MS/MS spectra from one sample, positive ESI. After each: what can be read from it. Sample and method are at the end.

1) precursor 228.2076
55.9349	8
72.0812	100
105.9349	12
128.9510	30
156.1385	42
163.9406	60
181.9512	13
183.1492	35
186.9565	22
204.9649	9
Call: Best ion formula, uncertain: C12H26N3O+. This scan alone may not settle the call. tR 340 s.
Peak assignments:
72.0812 C4H10N+
156.1385 C9H18NO+ (C3H8N2 lost)
183.1492 C10H19N2O+ (C2H7N lost)

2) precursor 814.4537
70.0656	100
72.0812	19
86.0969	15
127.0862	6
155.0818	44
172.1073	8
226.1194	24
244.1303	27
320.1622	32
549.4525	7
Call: Best ion formula, uncertain: C37H64N7O13+. This scan alone may not settle the call. tR 342 s.
Peak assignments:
70.0656 C4H8N+
72.0812 C4H10N+
86.0969 C5H12N+
127.0862 C6H11N2O+
155.0818 C7H11N2O2+
226.1194 C10H16N3O3+

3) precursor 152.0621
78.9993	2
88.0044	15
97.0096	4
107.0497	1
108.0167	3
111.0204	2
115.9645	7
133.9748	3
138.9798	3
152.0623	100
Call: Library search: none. No formula scored well. tR 349 s.

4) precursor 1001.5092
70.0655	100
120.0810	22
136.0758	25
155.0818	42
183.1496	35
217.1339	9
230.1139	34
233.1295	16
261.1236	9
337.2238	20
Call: Tentatively CCC(C)C(NC(=O)C1CCCN1C(=O)CNC(=O)C1CCCN1C(=O)C(Cc1ccccc1)NC(=O)C1CCCN1C(=O)C(N)Cc1ccc(O)cc1)C(=O)N1CCCC1C(=O)NC(CC(N)=O)C(=O)O or a related isomer (C50H68N10O12, [M+H]+). tR 338 s.
Candidates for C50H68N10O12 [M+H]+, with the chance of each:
CCC(C)C(NC(=O)C1CCCN1C(=O)CNC(=O)C1CCCN1C(=O)C(Cc1ccccc1)NC(=O)C1CCCN1C(=O)C(N)Cc1ccc(O)cc1)C(=O)N1CCCC1C(=O)NC(CC(N)=O)C(=O)O (41%)
none of these (59%)
Peak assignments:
70.0655 C4H8N+
120.0810 C8H10N+
136.0758 C8H10NO+
155.0818 C7H11N2O2+
183.1496 C10H19N2O+
217.1339 C13H17N2O+
230.1139 C9H16N3O4+
233.1295 C13H17N2O2+
261.1236 C14H17N2O3+

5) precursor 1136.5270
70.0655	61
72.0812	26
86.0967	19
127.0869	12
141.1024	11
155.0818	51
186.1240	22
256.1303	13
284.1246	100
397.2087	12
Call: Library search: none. No formula scored well. By mass alone: 155.0818 C7H11N2O2+, 141.1024 C7H13N2O+, 127.0869 C6H11N2O+, 86.0967 C5H12N+, 72.0812 C4H10N+, 70.0655 C4H8N+. Commonly read as 86.0967 (leucine or isoleucine immonium), 70.0655 (proline immonium), though other structures fit. tR 340 s.

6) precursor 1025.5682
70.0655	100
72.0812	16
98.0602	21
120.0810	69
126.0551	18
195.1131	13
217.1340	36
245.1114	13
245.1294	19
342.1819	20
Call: Best ion formula, uncertain: C50H77N10O13+. tR 344 s.
Peak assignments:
70.0655 C4H8N+
72.0812 C4H10N+
98.0602 C5H8NO+
120.0810 C8H10N+
126.0551 C6H8NO2+
195.1131 C10H15N2O2+
217.1340 C13H17N2O+
245.1294 C14H17N2O2+
342.1819 C19H24N3O3+

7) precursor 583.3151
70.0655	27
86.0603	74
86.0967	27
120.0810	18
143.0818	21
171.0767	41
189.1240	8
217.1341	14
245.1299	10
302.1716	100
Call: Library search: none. No formula scored well. By mass alone: 171.0767 C7H11N2O3+, 143.0818 C6H11N2O2+, 120.0810 C8H10N+, 86.0967 C5H12N+, 86.0603 C4H8NO+, 70.0655 C4H8N+. Commonly read as 120.0810 (phenylalanine immonium), 86.0967 (leucine or isoleucine immonium), 70.0655 (proline immonium), though other structures fit. tR 346 s.

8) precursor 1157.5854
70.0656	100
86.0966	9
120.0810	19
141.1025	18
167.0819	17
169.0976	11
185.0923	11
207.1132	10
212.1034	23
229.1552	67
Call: Best ion formula, uncertain: C53H81N12O17+. tR 350 s.
Peak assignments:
70.0656 C4H8N+
86.0966 C5H12N+
120.0810 C8H10N+
141.1025 C7H13N2O+
167.0819 C8H11N2O2+
169.0976 C8H13N2O2+
185.0923 C8H13N2O3+
207.1132 C11H15N2O2+
212.1034 C9H14N3O3+
229.1552 C11H21N2O3+

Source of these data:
Organism: Bacteroides thetaiotaomicron
Acquired on: Q Exactive
Preparation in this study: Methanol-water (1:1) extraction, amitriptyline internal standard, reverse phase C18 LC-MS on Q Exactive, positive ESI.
Run details: method: C18 reverse phase, positive ESI, Q Exactive; treatment: none (BHI only); dose: 100 uL; setting: anaerobic; strain: VPI-5482; medium: diluted BHI; extract: methanol-water (1:1); time: 24 h; material: culture supernatant
Study: Bacteroides thetaiotaomicron
